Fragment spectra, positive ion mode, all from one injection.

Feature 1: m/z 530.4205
51.9626 5
55.9139 5
57.0710 15 C4H9+
74.0970 100 C4H12N+
126.8743 6
152.1645 6
314.2275 6
Best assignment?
Ion formula probably C33H56NO4+. It comes off at 654 s.

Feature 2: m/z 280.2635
55.0549 32 C4H7+
57.0706 26 C4H9+
67.0549 52 C5H7+
69.0705 74 C5H9+
71.0861 15 C5H11+
81.0704 93 C6H9+ (loss of C12H25NO)
83.0861 71 C6H11+ (loss of C12H23NO)
93.0704 24 C7H9+ (loss of C11H25NO)
95.0860 100 C7H11+ (loss of C11H23NO)
97.0653 14 C6H9O+ (loss of C12H25N)
97.1016 50 C7H13+ (loss of C11H21NO)
100.0761 20 C5H10NO+ (loss of C13H24)
105.0703 14 C8H9+ (loss of C10H25NO)
107.0859 22 C8H11+ (loss of C10H23NO)
109.1015 67 C8H13+ (loss of C10H21NO)
111.0808 12 C7H11O+ (loss of C11H23N)
111.1172 14 C8H15+ (loss of C10H19NO)
114.0916 21 C6H12NO+ (loss of C12H22)
119.0858 20 C9H11+ (loss of C9H23NO)
121.1014 26 C9H13+ (loss of C9H21NO)
123.1170 33 C9H15+ (loss of C9H19NO)
128.1072 14 C7H14NO+ (loss of C11H20)
133.1013 29 C10H13+ (loss of C8H21NO)
135.1170 20 C10H15+ (loss of C8H19NO)
137.1325 16 C10H17+ (loss of C8H17NO)
147.1169 23 C11H15+ (loss of C7H19NO)
149.1326 18 C11H17+ (loss of C7H17NO)
151.1482 13 C11H19+ (loss of C7H15NO)
161.1324 20
163.1481 15 C12H19+ (loss of C6H15NO)
165.1639 14 C12H21+ (loss of C6H13NO)
175.1482 15
179.1795 11 C13H23+ (loss of C5H11NO)
245.2264 53 C18H29+ (loss of H2O + NH3)
263.2369 58 C18H31O+ (loss of NH3)
280.2634 32 precursor
Best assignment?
Tentatively the lipid FA 18:2 amide (C18H33NO, [M+H]+). It comes off at 637 s.

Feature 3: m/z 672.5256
57.0704 3
74.0971 33
87.0445 6 C4H7O2+
89.0603 100 C4H9O2+
130.0858 2
133.0860 50 C6H13O3+
177.1122 11 C8H17O4+
183.1629 7
303.3315 3
Which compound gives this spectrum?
Ion formula probably C34H74NO11+. Likely class: Organooxygen compounds. It comes off at 647 s.

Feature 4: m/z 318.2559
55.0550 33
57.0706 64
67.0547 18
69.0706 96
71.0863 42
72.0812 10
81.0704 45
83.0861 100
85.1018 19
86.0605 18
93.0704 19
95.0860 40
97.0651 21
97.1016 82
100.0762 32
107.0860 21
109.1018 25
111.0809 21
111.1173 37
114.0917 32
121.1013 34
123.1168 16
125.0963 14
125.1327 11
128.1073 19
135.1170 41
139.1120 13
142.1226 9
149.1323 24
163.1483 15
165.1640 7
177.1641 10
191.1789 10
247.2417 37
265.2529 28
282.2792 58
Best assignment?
Neutral losses: HCl to 282.2792. By mass alone: 165.1640 C12H21+, 163.1483 C12H19+, 139.1120 C9H15O+, 135.1170 C10H15+, 128.1073 C7H14NO+, 125.1327 C9H17+, 125.0963 C8H13O+, 123.1168 C9H15+, 121.1013 C9H13+, 114.0917 C6H12NO+, 111.1173 C8H15+, 111.0809 C7H11O+, 109.1018 C8H13+, 107.0860 C8H11+, 100.0762 C5H10NO+, 97.1016 C7H13+, 97.0651 C6H9O+, 95.0860 C7H11+, 93.0704 C7H9+, 86.0605 C4H8NO+, 85.1018 C6H13+, 83.0861 C6H11+, 81.0704 C6H9+, 72.0812 C4H10N+, 71.0863 C5H11+, 69.0706 C5H9+, 67.0547 C5H7+. Formula: undetermined. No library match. It comes off at 652 s.

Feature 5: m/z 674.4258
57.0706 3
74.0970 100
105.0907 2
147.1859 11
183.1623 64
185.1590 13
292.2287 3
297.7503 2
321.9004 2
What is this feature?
By mass alone: 74.0970 C4H12N+. Formula candidates: C38H60NO9+ (58% of fragment height). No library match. It comes off at 655 s.

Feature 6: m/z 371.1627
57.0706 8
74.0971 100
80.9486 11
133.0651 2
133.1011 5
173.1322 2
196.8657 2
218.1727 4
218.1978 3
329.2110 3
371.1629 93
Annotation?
Likely siloxane background ion. A better scan would help confirm this. It comes off at 632 s.

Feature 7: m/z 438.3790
57.0706 3
71.0861 2
74.0970 3
89.0603 100
107.0707 2
130.0864 2
133.0861 51
151.0967 5 C6H15O4+
177.1122 7
195.1226 4
217.7703 2
239.1491 24 C10H23O6+ (loss of C13H29N)
Which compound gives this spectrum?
Ion C23H52NO6+, likely [M+NH4]+ of C23H48O6; structure open. Likely class: Organooxygen compounds. It comes off at 639 s.
Possible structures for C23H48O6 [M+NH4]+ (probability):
2-[2-[2-[2-(2-tridecoxyethoxy)ethoxy]ethoxy]ethoxy]ethanol, CCCCCCCCCCCCCOCCOCCOCCOCCOCCO, p=0.20
CCCCCCCCCCCC(C)OCCOCCOCCOCCOCCO (in silico), p=0.11
none of these, p=0.69

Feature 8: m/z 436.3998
57.0706 13 C4H9+
74.0970 100
89.0602 32
90.0634 5
133.0860 12
195.1228 11 C8H19O5+
267.1152 3
303.3141 6
366.9250 3
Which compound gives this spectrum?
Ion formula probably C24H54NO5+. Likely class: Organooxygen compounds. It comes off at 653 s.

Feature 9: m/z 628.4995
57.0706 4
74.0970 14
87.0446 5 C4H7O2+
89.0602 100 C4H9O2+
130.0866 3
133.0861 46 C6H13O3+
177.1123 11 C8H17O4+
183.1628 2
217.7990 2
Annotation?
Tentatively CCCCCCCCCCCCCCOCCOCCOCCOCCOCCOCCOCCOCCOCCO or a related isomer (C32H66O10, [M+NH4]+). Likely class: Organooxygen compounds. It comes off at 648 s.
Possible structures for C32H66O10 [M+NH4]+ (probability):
CCCCCCCCCCCCCCOCCOCCOCCOCCOCCOCCOCCOCCOCCO, p=0.65
none of these, p=0.35

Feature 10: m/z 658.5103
57.0705 3
74.0970 9
87.0446 9 C4H7O2+
89.0603 100 C4H9O2+
107.0710 3
133.0861 48 C6H13O3+
177.1125 10 C8H17O4+
217.1125 12
Which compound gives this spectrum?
Ion C33H72NO11+, likely [M+NH4]+ of C33H68O11; structure open. Likely class: Organooxygen compounds. It comes off at 635 s.
Possible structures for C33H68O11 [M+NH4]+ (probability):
C13-Alcohol-10-ethoxylate, CCCCCCCCCCCCCOCCOCCOCCOCCOCCOCCOCCOCCOCCOCCO, p=0.23
CCCCCCCCCCCC(C)OCCOCCOCCOCCOCCOCCOCCOCCOCCOCCO, p=0.20
CC(C)CCCCCCCCCCOCCOCCOCCOCCOCCOCCOCCOCCOCCOCCO, p=0.05
none of these, p=0.52

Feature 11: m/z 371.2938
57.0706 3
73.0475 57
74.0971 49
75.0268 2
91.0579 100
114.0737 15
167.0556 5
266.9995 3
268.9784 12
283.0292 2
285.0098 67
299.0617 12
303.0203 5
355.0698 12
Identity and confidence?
Likely siloxane background ion. A better scan would help confirm this. It comes off at 634 s.

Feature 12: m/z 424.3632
57.0706 31 C4H9+
69.0705 2
71.0862 31 C5H11+
73.0655 4 C4H9O+
74.0970 4
85.1017 20 C6H13+
87.0446 2
89.0602 100
97.1016 2
99.1174 3
107.0706 2
113.1330 2
130.0863 3
133.0861 35
151.0970 2
177.1122 6
195.1232 2
239.1490 7 C10H23O6+ (loss of C12H27N)
What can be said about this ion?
Tentatively Laureth-5, CCCCCCCCCCCCOCCOCCOCCOCCOCCO or a related isomer (C22H46O6, [M+NH4]+). Likely class: Organooxygen compounds. It comes off at 630 s.
Possible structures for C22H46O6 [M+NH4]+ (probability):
Laureth-5, CCCCCCCCCCCCOCCOCCOCCOCCOCCO, p=0.69
CCCCCC(C)CCCCCOCCOCCOCCOCCOCCO, p=0.07
CCCCCCCCC(C)CCOCCOCCOCCOCCOCCO, p=0.06
CCCCCCC(C)CCCCOCCOCCOCCOCCOCCO, p=0.03
none of these, p=0.15

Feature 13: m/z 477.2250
53.0237 4
53.0263 2
55.0553 2
57.0705 2
69.0705 27 C5H9+
71.0497 2 C4H7O+
74.0972 7
91.0549 10 C7H7+
111.1172 28 C8H15+
131.0480 2
171.0056 4
199.1689 2
279.0628 51 C15H12NaO4+ (loss of C12H22O2)
389.1727 17 C23H26NaO4+ (loss of C4H8O2)
448.7005 1
477.2245 100 precursor
What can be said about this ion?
Tentatively CC(C)C(=O)OCC(C)(C)C(OC(=O)c1ccccc1C(=O)OCc1ccccc1)C(C)C or a related isomer (C27H34O6, [M+Na]+). It comes off at 644 s.
Possible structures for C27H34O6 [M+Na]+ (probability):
CC(C)C(=O)OCC(C)(C)C(OC(=O)c1ccccc1C(=O)OCc1ccccc1)C(C)C, p=0.52
CCCC(=O)OCC(C)(C)C(OC(=O)c1ccccc1C(=O)OCc1ccccc1)C(C)C, p=0.06
none of these, p=0.42

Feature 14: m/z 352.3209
55.0549 10 C4H7+
57.0706 33 C4H9+
67.0549 61 C5H7+
69.0705 22 C5H9+
71.0862 21 C5H11+
74.0972 9
79.0547 4 C6H7+
80.9484 4
81.0705 100 C6H9+
83.0861 20 C6H11+
91.0547 5 C7H7+
93.0703 9 C7H9+
95.0860 85 C7H11+
97.0653 3
97.1015 13 C7H13+
105.0705 3
107.0859 7 C8H11+
109.1016 49 C8H13+
119.0858 4 C9H11+
121.1012 11 C9H13+
123.1171 29 C9H15+
127.1117 4
132.0554 3
133.1015 5 C10H13+
135.1169 8 C10H15+
137.1327 12 C10H17+
141.1276 12 C9H17O+
149.1329 5 C11H17+
151.1481 5 C11H19+
161.1326 9 C12H17+ (loss of C10H25NO2)
179.1435 4
187.1480 3
195.1742 5 C13H23O+ (loss of C9H19NO)
299.2721 3
317.2835 5
335.2947 28 C22H39O2+ (loss of NH3)
Identity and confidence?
Tentatively the lipid FA 22:3 (C22H38O2, [M+NH4]+). It comes off at 640 s.

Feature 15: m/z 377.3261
57.0707 3
71.0861 3
89.0603 100
107.0708 8 C4H11O3+
130.0866 2
133.0861 33
151.0966 5 C6H15O4+
177.1126 4
195.1228 21 C8H19O5+ (loss of C13H26)
Annotation?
Tentatively 2-[2-[2-(2-tridecoxyethoxy)ethoxy]ethoxy]ethanol, CCCCCCCCCCCCCOCCOCCOCCOCCO or a related isomer (C21H44O5, [M+H]+). It comes off at 639 s.
Possible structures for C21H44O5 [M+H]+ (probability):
2-[2-[2-(2-tridecoxyethoxy)ethoxy]ethoxy]ethanol, CCCCCCCCCCCCCOCCOCCOCCOCCO, p=0.58
none of these, p=0.42

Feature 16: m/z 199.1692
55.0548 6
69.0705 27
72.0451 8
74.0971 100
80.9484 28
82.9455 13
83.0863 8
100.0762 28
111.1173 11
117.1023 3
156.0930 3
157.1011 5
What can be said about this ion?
Ion formula C12H23O2+; adduct and structure open. Much of the strong signal is not assigned to this ion. It comes off at 632 s.

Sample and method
Source given for the study: environmental samples
MS platform: Q Exactive HF
Study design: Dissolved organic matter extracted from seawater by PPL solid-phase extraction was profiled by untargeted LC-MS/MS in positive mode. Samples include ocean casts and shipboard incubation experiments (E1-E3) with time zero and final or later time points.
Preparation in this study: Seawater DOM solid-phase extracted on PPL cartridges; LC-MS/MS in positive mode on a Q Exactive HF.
Run details: method: LC-MS/MS positive mode, Q Exactive HF; setting: ocean cast 67; material: seawater dissolved organic matter; extract: PPL solid-phase extraction
Title: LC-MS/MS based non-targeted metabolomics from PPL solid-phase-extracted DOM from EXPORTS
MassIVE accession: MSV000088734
